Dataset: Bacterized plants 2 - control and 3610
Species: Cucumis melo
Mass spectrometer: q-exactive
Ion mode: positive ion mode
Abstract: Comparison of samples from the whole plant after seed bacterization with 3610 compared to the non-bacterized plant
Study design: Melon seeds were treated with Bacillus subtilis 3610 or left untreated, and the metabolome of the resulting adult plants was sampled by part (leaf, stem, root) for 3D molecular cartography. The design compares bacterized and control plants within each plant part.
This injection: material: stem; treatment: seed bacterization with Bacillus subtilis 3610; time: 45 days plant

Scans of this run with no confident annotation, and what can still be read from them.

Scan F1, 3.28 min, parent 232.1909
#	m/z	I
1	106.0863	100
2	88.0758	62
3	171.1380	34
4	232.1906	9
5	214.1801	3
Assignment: [M+H]+ of C12H25NO3, probably N,N-bis(2-hydroxyethyl)octanamide, CCCCCCCC(=O)N(CCO)CCO. Likely class: Fatty Acyls.
Peaks:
m/z 232.1906 precursor
m/z 171.1380 C10H19O2+
m/z 106.0863 C4H12NO2+ (*N(CCO)CCO)
m/z 88.0758 C4H10NO+
Possible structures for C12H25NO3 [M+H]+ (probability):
N,N-bis(2-hydroxyethyl)octanamide, CCCCCCCC(=O)N(CCO)CCO, p=0.78
something else, p=0.22

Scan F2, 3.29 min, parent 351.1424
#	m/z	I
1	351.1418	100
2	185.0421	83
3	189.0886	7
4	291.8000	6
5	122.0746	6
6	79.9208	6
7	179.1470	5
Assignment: Best ion formula, uncertain: C16H24NaO7+.
Peaks:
m/z 351.1418 precursor
m/z 189.0886 C10H14NaO2+
m/z 185.0421 C6H10NaO5+

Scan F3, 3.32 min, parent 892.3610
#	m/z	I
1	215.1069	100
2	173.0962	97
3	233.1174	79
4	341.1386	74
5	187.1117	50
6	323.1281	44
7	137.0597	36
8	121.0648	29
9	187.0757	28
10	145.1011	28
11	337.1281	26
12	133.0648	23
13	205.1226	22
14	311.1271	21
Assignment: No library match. No confident formula. Small ions: 145.1011 C11H13+, 121.0648 C8H9O+.

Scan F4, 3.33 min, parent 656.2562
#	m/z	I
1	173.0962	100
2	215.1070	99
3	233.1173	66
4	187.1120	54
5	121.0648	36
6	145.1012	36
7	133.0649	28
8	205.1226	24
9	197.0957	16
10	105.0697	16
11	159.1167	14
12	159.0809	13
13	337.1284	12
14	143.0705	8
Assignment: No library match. Formula candidates: C30H42NO15+ (score 0.83, explains 100%). Top candidate: [M+NH4]+ of C30H38O15. If C30H42NO15+: fragment formulas: 337.1284 C17H21O7+, 233.1173 C14H17O3+, 215.1070 C14H15O2+, 205.1226 C13H17O2+, 197.0957 C14H13O+, 187.1120 C13H15O+, 173.0962 C12H13O+, 159.1167 C12H15+, 159.0809 C11H11O+, 145.1012 C11H13+, 143.0705 C7H11O3+, 133.0649 C9H9O+, 121.0648 C8H9O+, 105.0697 C8H9+.

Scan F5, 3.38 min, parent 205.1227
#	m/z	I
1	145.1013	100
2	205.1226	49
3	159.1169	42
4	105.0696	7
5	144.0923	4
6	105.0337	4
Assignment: C13H17O2+; most likely C13H16O2 as [M+H]+. No structure assigned.
Peaks:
m/z 205.1226 precursor
m/z 159.1169 C12H15+
m/z 145.1013 C11H13+
m/z 105.0696 C8H9+

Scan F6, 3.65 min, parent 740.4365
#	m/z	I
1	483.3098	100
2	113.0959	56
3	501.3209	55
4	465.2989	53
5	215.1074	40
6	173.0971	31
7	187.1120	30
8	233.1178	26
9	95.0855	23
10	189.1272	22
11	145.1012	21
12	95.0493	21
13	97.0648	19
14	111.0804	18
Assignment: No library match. Formula candidates: C42H62NO10+ (score 0.32, explains 95%). Small ions: 145.1012 C11H13+, 113.0959 C7H13O+, 111.0804 C7H11O+, 97.0648 C6H9O+, 95.0855 C7H11+, 95.0493 C6H7O+.

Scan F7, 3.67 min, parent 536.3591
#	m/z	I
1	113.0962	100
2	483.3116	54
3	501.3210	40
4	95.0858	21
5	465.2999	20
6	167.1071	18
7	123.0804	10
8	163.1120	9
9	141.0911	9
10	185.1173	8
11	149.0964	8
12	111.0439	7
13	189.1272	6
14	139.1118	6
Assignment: [M+NH4]+ of C30H46O7; best candidate, uncertain: Cucurbitacin R, CC(C)(O)CCC(=O)C(C)(O)C1C(O)CC2(C)C3CC=C4C(CC(O)C(=O)C4(C)C)C3(C)C(=O)CC12C. Likely class: Steroids and steroid derivatives.
Peaks:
m/z 501.3210 C30H45O6+
m/z 483.3116 C30H43O5+
m/z 465.2999 C30H41O4+
m/z 189.1272 C13H17O+
m/z 185.1173 C10H17O3+
m/z 167.1071 C10H15O2+
m/z 163.1120 C11H15O+
m/z 149.0964 C10H13O+
m/z 141.0911 C8H13O2+
m/z 139.1118 C9H15O+
m/z 123.0804 C8H11O+
m/z 113.0962 C7H13O+
m/z 111.0439 C6H7O2+
m/z 95.0858 C7H11+
Possible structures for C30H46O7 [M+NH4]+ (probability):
Cucurbitacin R, CC(C)(O)CCC(=O)C(C)(O)C1C(O)CC2(C)C3CC=C4C(CC(O)C(=O)C4(C)C)C3(C)C(=O)CC12C, p=0.55
something else, p=0.45

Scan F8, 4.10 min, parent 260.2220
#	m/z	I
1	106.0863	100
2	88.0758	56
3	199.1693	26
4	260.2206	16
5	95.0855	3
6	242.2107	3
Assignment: [M+H]+ of C14H29NO3, probably N,N-bis(2-hydroxyethyl)decanamide, CCCCCCCCCC(=O)N(CCO)CCO. Likely class: Fatty Acyls.
Peaks:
m/z 260.2206 precursor
m/z 199.1693 C12H23O2+
m/z 106.0863 C4H12NO2+ (*N(CCO)CCO)
m/z 88.0758 C4H10NO+
Possible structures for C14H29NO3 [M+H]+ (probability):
N,N-bis(2-hydroxyethyl)decanamide, CCCCCCCCCC(=O)N(CCO)CCO, p=0.77
something else, p=0.23

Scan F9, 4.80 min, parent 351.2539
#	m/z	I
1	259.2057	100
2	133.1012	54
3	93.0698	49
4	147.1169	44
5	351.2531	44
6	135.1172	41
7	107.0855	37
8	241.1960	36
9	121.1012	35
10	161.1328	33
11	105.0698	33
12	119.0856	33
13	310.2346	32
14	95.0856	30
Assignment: C21H35O4+; most likely C21H34O4 as [M+H]+. No structure assigned.
Peaks:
m/z 351.2531 precursor
m/z 259.2057 C18H27O+
m/z 241.1960 C18H25+
m/z 161.1328 C12H17+
m/z 147.1169 C11H15+
m/z 135.1172 C10H15+
m/z 133.1012 C10H13+
m/z 121.1012 C9H13+
m/z 119.0856 C9H11+
m/z 107.0855 C8H11+
m/z 105.0698 C8H9+
m/z 95.0856 C7H11+
m/z 93.0698 C7H9+

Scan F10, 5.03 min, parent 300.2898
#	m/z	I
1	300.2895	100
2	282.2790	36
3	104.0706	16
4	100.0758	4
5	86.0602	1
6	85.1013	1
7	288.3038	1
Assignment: Tentatively the lipid SPB 18:1;O2 (C18H37NO2, [M+H]+).
Peaks:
m/z 300.2895 precursor
m/z 282.2790 C18H36NO+
m/z 104.0706 C4H10NO2+
m/z 100.0758 C5H10NO+

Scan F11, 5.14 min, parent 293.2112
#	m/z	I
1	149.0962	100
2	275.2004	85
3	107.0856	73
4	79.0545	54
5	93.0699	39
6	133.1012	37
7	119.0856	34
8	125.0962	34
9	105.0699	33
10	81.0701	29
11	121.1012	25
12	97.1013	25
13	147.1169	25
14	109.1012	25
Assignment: Tentatively the lipid FA 18:4;O (C18H28O3, [M+H]+).
Peaks:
m/z 275.2004 C18H27O2+
m/z 149.0962 C10H13O+
m/z 147.1169 C11H15+
m/z 133.1012 C10H13+
m/z 125.0962 C8H13O+
m/z 121.1012 C9H13+
m/z 119.0856 C9H11+
m/z 109.1012 C8H13+
m/z 107.0856 C8H11+
m/z 105.0699 C8H9+
m/z 97.1013 C7H13+
m/z 93.0699 C7H9+
m/z 81.0701 C6H9+
m/z 79.0545 C6H7+

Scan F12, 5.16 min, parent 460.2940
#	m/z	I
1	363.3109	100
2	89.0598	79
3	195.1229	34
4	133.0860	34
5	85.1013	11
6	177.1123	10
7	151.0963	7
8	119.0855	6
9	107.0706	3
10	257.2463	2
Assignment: Likely CCCCCCCCCCCCOCCOCCOCCOCCOS(=O)(=O)O or a close isomer (C20H42O8S, [M+NH4]+). Likely class: Organic sulfuric acids and derivatives.
Peaks:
m/z 363.3109 C20H43O5+
m/z 195.1229 C8H19O5+
m/z 177.1123 C8H17O4+
m/z 151.0963 C6H15O4+
m/z 133.0860 C6H13O3+
m/z 119.0855 C9H11+
m/z 89.0598 C4H9O2+
m/z 85.1013 C6H13+
Possible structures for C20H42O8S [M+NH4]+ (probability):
CCCCCCCCCCCCOCCOCCOCCOCCOS(=O)(=O)O, p=0.75
something else, p=0.25

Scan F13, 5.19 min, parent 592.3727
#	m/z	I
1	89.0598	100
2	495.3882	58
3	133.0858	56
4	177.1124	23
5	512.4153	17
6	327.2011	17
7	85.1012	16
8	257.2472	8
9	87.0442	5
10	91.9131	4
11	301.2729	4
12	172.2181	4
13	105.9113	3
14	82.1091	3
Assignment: [M+NH4]+ of C26H54O11S; a weak lead is CCCCCCCCCCCCOCCOCCOCCOCCOCCOCCOCCOS(=O)(=O)O or something close to it. Likely class: Organic sulfuric acids and derivatives.
Peaks:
m/z 495.3882 C26H55O8+
m/z 327.2011 C14H31O8+
m/z 257.2472 C16H33O2+
m/z 177.1124 C8H17O4+
m/z 133.0858 C6H13O3+
m/z 89.0598 C4H9O2+
m/z 87.0442 C4H7O2+
m/z 85.1012 C6H13+
Possible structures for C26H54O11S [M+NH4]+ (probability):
CCCCCCCCCCCCOCCOCCOCCOCCOCCOCCOCCOS(=O)(=O)O, p=0.57
something else, p=0.43

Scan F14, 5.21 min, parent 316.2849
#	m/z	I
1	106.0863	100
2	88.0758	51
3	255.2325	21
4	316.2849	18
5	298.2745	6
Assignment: Likely N,N-bis(2-hydroxyethyl)tetradecanamide, CCCCCCCCCCCCCC(=O)N(CCO)CCO or a close isomer (C18H37NO3, [M+H]+). Likely class: Fatty Acyls.
Peaks:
m/z 316.2849 precursor
m/z 298.2745 C18H36NO2+
m/z 255.2325 C16H31O2+
m/z 106.0863 C4H12NO2+
m/z 88.0758 C4H10NO+
Possible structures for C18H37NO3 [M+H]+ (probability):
N,N-bis(2-hydroxyethyl)tetradecanamide, CCCCCCCCCCCCCC(=O)N(CCO)CCO, p=0.73
something else, p=0.27

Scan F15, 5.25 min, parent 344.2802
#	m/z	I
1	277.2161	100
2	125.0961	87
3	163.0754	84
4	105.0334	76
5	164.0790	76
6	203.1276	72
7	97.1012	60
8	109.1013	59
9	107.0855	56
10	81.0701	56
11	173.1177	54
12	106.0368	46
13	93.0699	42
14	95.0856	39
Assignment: Best ion formula, uncertain: C19H38NO4+.
Peaks:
m/z 277.2161 C18H29O2+
m/z 203.1276 C10H19O4+
m/z 173.1177 C9H17O3+
m/z 163.0754 C10H11O2+
m/z 125.0961 C8H13O+
m/z 109.1013 C8H13+
m/z 107.0855 C8H11+
m/z 105.0334 C7H5O+
m/z 97.1012 C7H13+
m/z 95.0856 C7H11+
m/z 93.0699 C7H9+
m/z 81.0701 C6H9+

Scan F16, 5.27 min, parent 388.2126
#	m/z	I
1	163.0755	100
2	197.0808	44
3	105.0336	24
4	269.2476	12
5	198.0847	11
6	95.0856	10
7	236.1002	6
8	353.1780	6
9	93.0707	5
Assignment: Best ion formula, uncertain: C22H30NO5+.
Peaks:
m/z 197.0808 C10H13O4+
m/z 163.0755 C10H11O2+
m/z 105.0336 C7H5O+
m/z 95.0856 C7H11+
m/z 93.0707 C7H9+

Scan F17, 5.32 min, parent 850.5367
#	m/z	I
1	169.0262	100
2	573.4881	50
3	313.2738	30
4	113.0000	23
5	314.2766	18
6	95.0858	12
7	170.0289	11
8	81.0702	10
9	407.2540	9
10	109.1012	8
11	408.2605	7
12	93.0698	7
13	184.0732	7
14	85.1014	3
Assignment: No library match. No confident formula. Small ions: 109.1012 C8H13+, 95.0858 C7H11+, 93.0698 C7H9+, 81.0702 C6H9+.

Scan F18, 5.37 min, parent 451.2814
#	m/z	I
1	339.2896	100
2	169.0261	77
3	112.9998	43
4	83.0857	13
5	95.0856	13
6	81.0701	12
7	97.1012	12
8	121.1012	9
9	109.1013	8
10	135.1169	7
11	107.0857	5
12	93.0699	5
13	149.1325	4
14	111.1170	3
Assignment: [M+H]+ of C22H43O7P; a weak lead is CCCCCCCCC=CCCCCCCCC(=O)OCC(O)COP(=O)(O)OC or something close to it. Likely class: Glycerophospholipids.
Peaks:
m/z 339.2896 C21H39O3+
m/z 169.0261 C4H10O5P+
m/z 149.1325 C11H17+
m/z 135.1169 C10H15+
m/z 121.1012 C9H13+
m/z 112.9998 CH6O4P+
m/z 109.1013 C8H13+
m/z 107.0857 C8H11+
m/z 97.1012 C7H13+
m/z 95.0856 C7H11+
m/z 93.0699 C7H9+
m/z 83.0857 C6H11+
m/z 81.0701 C6H9+
Possible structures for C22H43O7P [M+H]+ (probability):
CCCCCCCCC=CCCCCCCCC(=O)OCC(O)COP(=O)(O)OC, p=0.63
CCCCCCCCC=CCCCCCCCC(=O)OC(CO)COP(=O)(O)OC, p=0.08
something else, p=0.29

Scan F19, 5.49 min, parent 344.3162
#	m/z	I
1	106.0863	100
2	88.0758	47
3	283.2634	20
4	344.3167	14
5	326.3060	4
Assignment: Likely N,N-bis(2-hydroxyethyl)hexadecanamide, CCCCCCCCCCCCCCCC(=O)N(CCO)CCO or a close isomer (C20H41NO3, [M+H]+). Likely class: Fatty Acyls.
Peaks:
m/z 344.3167 precursor
m/z 283.2634 C18H35O2+
m/z 106.0863 C4H12NO2+
m/z 88.0758 C4H10NO+
Possible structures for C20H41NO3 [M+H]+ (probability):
N,N-bis(2-hydroxyethyl)hexadecanamide, CCCCCCCCCCCCCCCC(=O)N(CCO)CCO, p=0.78
something else, p=0.22

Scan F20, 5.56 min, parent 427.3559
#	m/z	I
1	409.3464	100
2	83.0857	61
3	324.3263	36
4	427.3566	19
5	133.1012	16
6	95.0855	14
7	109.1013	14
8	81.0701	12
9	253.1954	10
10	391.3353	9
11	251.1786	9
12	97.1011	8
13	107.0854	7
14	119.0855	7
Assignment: C29H47O2+; most likely C29H46O2 as [M+H]+. No structure assigned. Likely class: Steroids and steroid derivatives.
Peaks:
m/z 427.3566 precursor
m/z 409.3464 C29H45O+
m/z 391.3353 C29H43+
m/z 253.1954 C19H25+
m/z 133.1012 C10H13+
m/z 119.0855 C9H11+
m/z 109.1013 C8H13+
m/z 107.0854 C8H11+
m/z 97.1011 C7H13+
m/z 95.0855 C7H11+
m/z 83.0857 C6H11+
m/z 81.0701 C6H9+

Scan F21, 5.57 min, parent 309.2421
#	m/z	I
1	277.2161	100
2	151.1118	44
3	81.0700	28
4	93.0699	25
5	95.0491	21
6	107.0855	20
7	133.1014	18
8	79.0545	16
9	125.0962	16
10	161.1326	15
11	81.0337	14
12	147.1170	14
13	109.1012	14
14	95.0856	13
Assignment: Likely the lipid FA 18:3;O methyl ester (C19H32O3, [M+H]+).
Peaks:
m/z 277.2161 C18H29O2+
m/z 161.1326 C12H17+
m/z 151.1118 C10H15O+
m/z 147.1170 C11H15+
m/z 133.1014 C10H13+
m/z 125.0962 C8H13O+
m/z 109.1012 C8H13+
m/z 107.0855 C8H11+
m/z 95.0856 C7H11+
m/z 95.0491 C6H7O+
m/z 93.0699 C7H9+
m/z 81.0700 C6H9+
m/z 81.0337 C5H5O+
m/z 79.0545 C6H7+

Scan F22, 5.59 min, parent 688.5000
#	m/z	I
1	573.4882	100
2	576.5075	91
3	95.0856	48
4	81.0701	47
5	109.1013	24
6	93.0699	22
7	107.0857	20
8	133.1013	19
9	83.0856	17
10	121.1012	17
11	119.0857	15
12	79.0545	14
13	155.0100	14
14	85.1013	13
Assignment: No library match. No confident formula. Small ions: 133.1013 C10H13+, 121.1012 C9H13+, 119.0857 C9H11+, 109.1013 C8H13+, 107.0857 C8H11+, 95.0856 C7H11+, 93.0699 C7H9+, 85.1013 C6H13+, 83.0856 C6H11+, 81.0701 C6H9+, 79.0545 C6H7+.

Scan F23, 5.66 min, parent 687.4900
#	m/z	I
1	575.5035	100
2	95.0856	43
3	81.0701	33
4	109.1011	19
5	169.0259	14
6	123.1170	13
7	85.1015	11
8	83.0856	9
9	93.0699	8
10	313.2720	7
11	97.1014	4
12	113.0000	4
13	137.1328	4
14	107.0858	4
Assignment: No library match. No confident formula. Small ions: 123.1170 C9H15+, 109.1011 C8H13+, 95.0856 C7H11+, 93.0699 C7H9+, 85.1015 C6H13+, 83.0856 C6H11+, 81.0701 C6H9+.

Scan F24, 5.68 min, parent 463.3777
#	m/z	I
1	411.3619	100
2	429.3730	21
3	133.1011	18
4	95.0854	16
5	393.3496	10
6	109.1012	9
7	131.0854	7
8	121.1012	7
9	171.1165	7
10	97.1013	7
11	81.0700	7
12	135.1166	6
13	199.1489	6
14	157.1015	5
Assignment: Composition C29H51O4+; not identified further.

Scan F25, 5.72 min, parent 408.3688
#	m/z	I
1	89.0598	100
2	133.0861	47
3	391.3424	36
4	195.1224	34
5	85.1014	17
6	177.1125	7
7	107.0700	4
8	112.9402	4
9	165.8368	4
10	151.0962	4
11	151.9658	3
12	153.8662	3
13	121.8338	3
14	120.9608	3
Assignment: [M+NH4]+ of C22H46O5; a weak lead is 2-[2-[2-(2-tetradecoxyethoxy)ethoxy]ethoxy]ethanol, CCCCCCCCCCCCCCOCCOCCOCCOCCO or something close to it. Likely class: Organooxygen compounds.
Peaks:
m/z 391.3424 C22H47O5+
m/z 195.1224 C8H19O5+
m/z 107.0700 C4H11O3+
m/z 85.1014 C6H13+
Possible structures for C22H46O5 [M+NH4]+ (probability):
2-[2-[2-(2-tetradecoxyethoxy)ethoxy]ethoxy]ethanol, CCCCCCCCCCCCCCOCCOCCOCCOCCO, p=0.67
something else, p=0.33

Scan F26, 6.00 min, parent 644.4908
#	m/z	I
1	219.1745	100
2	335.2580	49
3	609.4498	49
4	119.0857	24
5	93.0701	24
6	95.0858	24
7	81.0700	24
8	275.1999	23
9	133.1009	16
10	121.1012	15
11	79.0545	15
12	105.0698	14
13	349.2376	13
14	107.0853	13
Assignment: C39H66NO6+; most likely C39H62O6 as [M+NH4]+. No structure assigned.
Peaks:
m/z 609.4498 C39H61O5+
m/z 349.2376 C21H33O4+
m/z 335.2580 C21H35O3+
m/z 275.1999 C18H27O2+
m/z 219.1745 C15H23O+
m/z 133.1009 C10H13+
m/z 121.1012 C9H13+
m/z 119.0857 C9H11+
m/z 107.0853 C8H11+
m/z 105.0698 C8H9+
m/z 95.0858 C7H11+
m/z 93.0701 C7H9+
m/z 81.0700 C6H9+
m/z 79.0545 C6H7+
Possible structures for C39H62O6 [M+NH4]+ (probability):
CCC=CCC=CCC=CCCCCCCCC(=O)OCC(CO)OC(=O)CCCCCCCC1C=CC(=O)C1CC=CCC (in silico), p=0.05
CCC=CCC=CCC=CCCCCCCCC(=O)OC(CO)COC(=O)CCCCCCCC1C=CC(=O)C1CC=CCC (in silico), p=0.04
CCC=CCC=CCC=CCCCCCCCC(=O)OCC(O)COC(=O)CCCCCCCC1C=CC(=O)C1CC=CCC (in silico), p=0.03
something else, p=0.88

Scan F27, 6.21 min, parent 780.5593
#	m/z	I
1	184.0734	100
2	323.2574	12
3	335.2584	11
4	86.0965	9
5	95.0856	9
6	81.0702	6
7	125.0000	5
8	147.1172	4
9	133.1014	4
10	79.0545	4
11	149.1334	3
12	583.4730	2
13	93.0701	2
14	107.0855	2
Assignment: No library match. No confident formula. Small ions: 95.0856 C7H11+, 86.0965 C5H12N+, 81.0702 C6H9+.

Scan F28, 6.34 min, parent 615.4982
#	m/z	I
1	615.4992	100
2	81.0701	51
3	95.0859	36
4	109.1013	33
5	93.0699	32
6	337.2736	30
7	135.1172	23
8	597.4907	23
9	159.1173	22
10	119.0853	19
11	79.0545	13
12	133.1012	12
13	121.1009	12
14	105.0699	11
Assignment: C39H67O5+; most likely C39H66O5 as [M+H]+. No structure assigned. Likely class: Glycerolipids.
Peaks:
m/z 615.4992 precursor
m/z 337.2736 C21H37O3+
m/z 159.1173 C12H15+
m/z 135.1172 C10H15+
m/z 133.1012 C10H13+
m/z 121.1009 C9H13+
m/z 119.0853 C9H11+
m/z 109.1013 C8H13+
m/z 105.0699 C8H9+
m/z 95.0859 C7H11+
m/z 93.0699 C7H9+
m/z 81.0701 C6H9+
m/z 79.0545 C6H7+

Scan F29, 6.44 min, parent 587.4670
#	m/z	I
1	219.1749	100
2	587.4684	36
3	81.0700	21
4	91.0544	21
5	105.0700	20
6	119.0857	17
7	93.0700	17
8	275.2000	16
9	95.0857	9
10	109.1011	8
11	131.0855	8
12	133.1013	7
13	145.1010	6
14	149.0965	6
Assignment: Best ion formula, uncertain: C37H63O5+. This ion alone may not settle the call.
Peaks:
m/z 587.4684 precursor
m/z 275.2000 C18H27O2+
m/z 219.1749 C15H23O+
m/z 149.0965 C10H13O+
m/z 145.1010 C11H13+
m/z 133.1013 C10H13+
m/z 131.0855 C10H11+
m/z 119.0857 C9H11+
m/z 109.1011 C8H13+
m/z 105.0700 C8H9+
m/z 95.0857 C7H11+
m/z 93.0700 C7H9+
m/z 91.0544 C7H7+
m/z 81.0700 C6H9+
